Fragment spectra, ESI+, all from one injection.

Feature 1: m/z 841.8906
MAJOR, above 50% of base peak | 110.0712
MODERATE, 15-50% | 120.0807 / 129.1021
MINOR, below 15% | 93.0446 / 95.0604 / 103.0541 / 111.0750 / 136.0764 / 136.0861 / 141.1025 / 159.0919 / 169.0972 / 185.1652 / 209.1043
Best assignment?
Low-mass fragments fit 141.1025 C7H13N2O+, 129.1021 C6H13N2O+, 120.0807 C8H10N+, 110.0712 C5H8N3+, 93.0446 C5H5N2+. Commonly read as 120.0807 (phenylalanine immonium), 110.0712 (histidine immonium), though other structures fit. No confident formula. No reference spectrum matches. The spectrum may be mixed. Retention 14.5 min. CE 50.

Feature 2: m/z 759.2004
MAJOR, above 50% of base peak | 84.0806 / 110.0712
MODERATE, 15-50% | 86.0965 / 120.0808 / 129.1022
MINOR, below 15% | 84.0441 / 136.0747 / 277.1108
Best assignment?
Low-mass fragments fit 129.1022 C6H13N2O+, 120.0808 C8H10N+, 110.0712 C5H8N3+, 86.0965 C5H12N+, 84.0806 C5H10N+, 84.0441 C4H6NO+. Commonly read as 120.0808 (phenylalanine immonium), 110.0712 (histidine immonium), 86.0965 (leucine or isoleucine immonium), though other structures fit. No confident formula. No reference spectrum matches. The spectrum may be mixed. Retention 14.4 min. CE 50.

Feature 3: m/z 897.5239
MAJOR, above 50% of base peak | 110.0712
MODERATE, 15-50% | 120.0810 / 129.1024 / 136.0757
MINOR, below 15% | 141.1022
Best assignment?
Low-mass fragments fit 141.1022 C7H13N2O+, 136.0757 C8H10NO+, 129.1024 C6H13N2O+, 120.0810 C8H10N+, 110.0712 C5H8N3+. Commonly read as 136.0757 (tyrosine immonium), 120.0810 (phenylalanine immonium), 110.0712 (histidine immonium), though other structures fit. No confident formula. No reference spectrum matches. Retention 14.4 min. CE 50.

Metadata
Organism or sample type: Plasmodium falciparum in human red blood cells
Mass spectrometer: Thermo Orbitrap Exploris 240
Health: infected
Material: red blood cells
Dose: 41 µM
Time: 12 h
Strain: PfD7-GFP
Run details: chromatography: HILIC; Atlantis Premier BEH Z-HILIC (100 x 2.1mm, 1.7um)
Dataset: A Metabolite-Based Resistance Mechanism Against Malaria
